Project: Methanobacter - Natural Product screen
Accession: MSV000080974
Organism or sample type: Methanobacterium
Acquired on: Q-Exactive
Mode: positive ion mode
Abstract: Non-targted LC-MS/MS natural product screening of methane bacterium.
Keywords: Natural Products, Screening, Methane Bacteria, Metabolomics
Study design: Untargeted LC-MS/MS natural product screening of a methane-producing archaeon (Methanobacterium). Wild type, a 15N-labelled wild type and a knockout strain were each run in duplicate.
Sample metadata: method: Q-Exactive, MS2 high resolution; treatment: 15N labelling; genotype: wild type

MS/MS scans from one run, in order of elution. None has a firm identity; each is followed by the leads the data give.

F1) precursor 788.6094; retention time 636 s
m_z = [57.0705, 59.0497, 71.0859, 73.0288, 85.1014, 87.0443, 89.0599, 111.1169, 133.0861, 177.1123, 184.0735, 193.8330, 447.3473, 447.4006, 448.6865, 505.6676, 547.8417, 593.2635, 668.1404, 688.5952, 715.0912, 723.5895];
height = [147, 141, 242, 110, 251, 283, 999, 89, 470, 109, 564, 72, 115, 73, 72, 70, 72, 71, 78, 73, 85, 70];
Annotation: Low-mass fragments fit 111.1169 C8H15+, 89.0599 C4H9O2+, 87.0443 C4H7O2+, 85.1014 C6H13+, 73.0288 C3H5O2+, 71.0859 C5H11+, 59.0497 C3H7O+, 57.0705 C4H9+. Possible markers: 89.0599 (polyethylene glycol unit).

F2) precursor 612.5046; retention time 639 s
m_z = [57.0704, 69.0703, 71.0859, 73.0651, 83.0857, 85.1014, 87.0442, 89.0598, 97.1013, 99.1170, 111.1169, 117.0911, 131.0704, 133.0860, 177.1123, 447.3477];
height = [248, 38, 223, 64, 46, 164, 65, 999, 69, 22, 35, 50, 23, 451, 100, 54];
annotation = ["C4H9+", "", "C5H11+", "C4H9O+", "C6H11+", "C6H13+", "C4H7O2+", "", "C7H13+", "", "", "C6H13O2+", "", "", "", ""]
Annotation: Tentatively CCCCCCCCCCCCOCCOCCOCCOCCOCCOCCOCCOCCOCCCC or a related isomer (C32H66O9, [M+NH4]+). Class: Organooxygen compounds. Estimated probability 0.65.
Possible structures for C32H66O9 [M+NH4]+ (probability): CCCCCCCCCCCCOCCOCCOCCOCCOCCOCCOCCOCCOCCCC (0.65) | CCCCCCCCCCCCCCCCOCCOCCOCCOCCOCCOCCOCCOCCO (0.04) | none of these (0.31)

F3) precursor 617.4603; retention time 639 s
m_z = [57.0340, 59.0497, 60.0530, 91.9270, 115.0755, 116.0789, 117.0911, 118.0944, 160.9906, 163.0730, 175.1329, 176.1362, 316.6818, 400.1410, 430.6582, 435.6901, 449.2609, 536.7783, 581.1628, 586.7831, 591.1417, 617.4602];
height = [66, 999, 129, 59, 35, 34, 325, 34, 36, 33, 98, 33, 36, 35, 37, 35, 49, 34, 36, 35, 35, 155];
annotation = ["C3H5O+", "C3H7O+", "", "", "", "", "C6H13O2+", "", "", "", "C9H19O3+", "", "", "", "", "", "", "", "", "", "", "C32H66NaO9+ precursor"]
Annotation: Tentatively CCCCCCCCCCCCOCCOCCOCCOCCOCCOCCOCCOCCOCCCC or a related isomer (C32H66O9, [M+Na]+). Class: Organooxygen compounds. This ion alone may not settle the call. Estimated probability 0.60.

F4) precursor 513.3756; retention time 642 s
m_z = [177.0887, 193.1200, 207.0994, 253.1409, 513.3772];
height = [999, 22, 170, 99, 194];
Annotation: Tentative formulas, best first: C27H54NaO7+ 0.17.

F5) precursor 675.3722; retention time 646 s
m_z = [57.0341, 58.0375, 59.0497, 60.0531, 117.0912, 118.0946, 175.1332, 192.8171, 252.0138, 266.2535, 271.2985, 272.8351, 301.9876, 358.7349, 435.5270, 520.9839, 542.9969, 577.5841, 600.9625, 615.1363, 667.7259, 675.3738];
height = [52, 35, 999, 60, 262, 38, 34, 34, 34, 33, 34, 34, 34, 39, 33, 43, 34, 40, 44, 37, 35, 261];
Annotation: Low-mass fragments fit 59.0497 C3H7O+, 57.0341 C3H5O+. Tentative formulas, best first: C37H55O11+ 0.21.

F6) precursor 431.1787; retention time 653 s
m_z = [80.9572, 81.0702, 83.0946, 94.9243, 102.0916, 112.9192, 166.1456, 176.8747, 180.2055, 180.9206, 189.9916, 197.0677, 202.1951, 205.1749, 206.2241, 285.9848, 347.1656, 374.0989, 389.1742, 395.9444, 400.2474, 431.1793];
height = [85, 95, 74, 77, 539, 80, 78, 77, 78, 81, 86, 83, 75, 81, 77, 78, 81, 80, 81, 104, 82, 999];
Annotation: Low-mass fragments fit 81.0702 C6H9+.

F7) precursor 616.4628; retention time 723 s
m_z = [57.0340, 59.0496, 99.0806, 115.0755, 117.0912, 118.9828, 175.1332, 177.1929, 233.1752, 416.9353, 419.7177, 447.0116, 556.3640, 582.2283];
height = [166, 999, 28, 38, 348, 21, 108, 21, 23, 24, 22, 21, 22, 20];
annotation = ["C3H5O+", "C3H7O+", "", "", "C6H13O2+", "", "C9H19O3+", "", "", "", "", "", "", ""]
Annotation: [M+NH4]+ of C30H62O11; best candidate, uncertain: PPG (10), CC(O)COC(C)COC(C)COC(C)COC(C)COC(C)COC(C)COC(C)COC(C)COC(C)CO. Class: Organooxygen compounds. Estimated probability 0.69.
Possible structures for C30H62O11 [M+NH4]+ (probability): PPG (10), CC(O)COC(C)COC(C)COC(C)COC(C)COC(C)COC(C)COC(C)COC(C)COC(C)CO (0.69) | CC(O)COC(C)COC(C)COC(C)COC(C)COCC(C)OCC(C)OCC(C)OCC(C)OCC(C)O (0.06) | none of these (0.25)

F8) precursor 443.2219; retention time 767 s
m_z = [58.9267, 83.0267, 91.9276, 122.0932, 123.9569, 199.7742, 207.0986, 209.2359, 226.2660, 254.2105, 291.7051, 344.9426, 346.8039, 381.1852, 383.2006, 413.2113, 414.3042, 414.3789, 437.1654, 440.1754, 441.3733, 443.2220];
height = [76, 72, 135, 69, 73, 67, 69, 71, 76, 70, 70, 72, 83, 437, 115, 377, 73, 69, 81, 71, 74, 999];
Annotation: Composition C16H32N6NaO7+; not identified further. This scan alone may not settle the call.
